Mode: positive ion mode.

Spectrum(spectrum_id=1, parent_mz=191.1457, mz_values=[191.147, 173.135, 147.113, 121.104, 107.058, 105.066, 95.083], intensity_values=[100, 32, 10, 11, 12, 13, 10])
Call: Precursor loses H2O to 173.135. Ion formula probably C10H23OS+. RT 7.7 min.

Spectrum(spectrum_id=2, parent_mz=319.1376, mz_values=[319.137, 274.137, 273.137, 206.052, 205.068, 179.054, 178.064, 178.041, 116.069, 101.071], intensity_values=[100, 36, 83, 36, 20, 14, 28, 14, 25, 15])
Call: By mass alone: 116.069 C5H10NO2+, 101.071 C4H9N2O+. RT 3.6 min.

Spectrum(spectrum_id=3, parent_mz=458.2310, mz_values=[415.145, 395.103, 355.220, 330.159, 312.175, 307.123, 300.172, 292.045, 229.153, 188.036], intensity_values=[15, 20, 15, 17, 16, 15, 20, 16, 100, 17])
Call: Precursor loses C6H10O4 to 312.175. RT 4.2 min.

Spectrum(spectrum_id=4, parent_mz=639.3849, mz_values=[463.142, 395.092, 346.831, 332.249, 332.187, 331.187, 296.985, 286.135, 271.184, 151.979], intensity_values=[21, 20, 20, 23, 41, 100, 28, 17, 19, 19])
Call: Ion formula probably C36H56NaO8+. This scan alone may not settle the call. Some main peaks are unassigned, so the spectrum may be mixed. RT 5.9 min.

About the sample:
MS platform: maXis
Medium: Tryptic Soy Broth
Setting: healthy human skin isolate
Extract: methanol
Material: bacterial culture supernatant extract
Run type: medium control
Data set: Staphylococcus healthy skin isolates
